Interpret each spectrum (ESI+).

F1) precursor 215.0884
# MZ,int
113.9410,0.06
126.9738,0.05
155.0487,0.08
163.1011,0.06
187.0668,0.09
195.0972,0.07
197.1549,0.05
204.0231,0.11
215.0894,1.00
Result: Best ion formula, uncertain: C14H15S+. It comes off at 2.3 min.

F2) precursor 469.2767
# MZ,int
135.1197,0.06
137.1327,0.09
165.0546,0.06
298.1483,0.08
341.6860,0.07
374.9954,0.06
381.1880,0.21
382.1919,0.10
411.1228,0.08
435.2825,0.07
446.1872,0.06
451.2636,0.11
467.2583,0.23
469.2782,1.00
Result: Mass differences fit H2O to 451.2636. Low-mass fragments fit 137.1327 C10H17+. No formula scored well. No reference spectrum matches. It comes off at 4.6 min.

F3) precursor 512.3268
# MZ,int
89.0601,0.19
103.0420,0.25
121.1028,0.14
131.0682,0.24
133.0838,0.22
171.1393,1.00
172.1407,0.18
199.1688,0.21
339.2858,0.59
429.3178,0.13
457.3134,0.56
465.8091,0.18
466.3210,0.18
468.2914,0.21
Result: Mass differences fit CH2O2 to 466.3210. Low-mass fragments fit 89.0601 C4H9O2+. Possible markers: 89.0601 (polyethylene glycol unit). No formula scored well. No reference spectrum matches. It comes off at 5.7 min.

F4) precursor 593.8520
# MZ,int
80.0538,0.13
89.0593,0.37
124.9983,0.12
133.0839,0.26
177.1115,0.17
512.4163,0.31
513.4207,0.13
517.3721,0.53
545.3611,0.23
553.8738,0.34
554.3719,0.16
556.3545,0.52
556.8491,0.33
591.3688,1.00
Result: Low-mass fragments fit 89.0593 C4H9O2+. Possible markers: 89.0593 (polyethylene glycol unit). No formula scored well. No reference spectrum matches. It comes off at 5.7 min.

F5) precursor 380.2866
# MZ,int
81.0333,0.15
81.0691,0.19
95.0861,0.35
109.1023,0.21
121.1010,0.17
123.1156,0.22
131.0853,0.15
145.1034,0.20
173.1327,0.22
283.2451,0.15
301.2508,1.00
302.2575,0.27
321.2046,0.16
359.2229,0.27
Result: Low-mass fragments fit 173.1327 C13H17+, 131.0853 C10H11+, 121.1010 C9H13+, 95.0861 C7H11+, 81.0691 C6H9+. No formula scored well. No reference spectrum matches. It comes off at 6.0 min.

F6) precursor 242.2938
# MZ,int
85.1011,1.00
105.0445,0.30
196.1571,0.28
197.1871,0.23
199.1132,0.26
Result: No formula scored well. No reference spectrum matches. It comes off at 8.3 min.

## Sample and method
Source: Homo sapiens
Mass spectrometer: maXis impact HD
This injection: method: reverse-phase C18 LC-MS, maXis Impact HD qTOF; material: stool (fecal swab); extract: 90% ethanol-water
Project: American Gut Phase 1 - Metabolomics
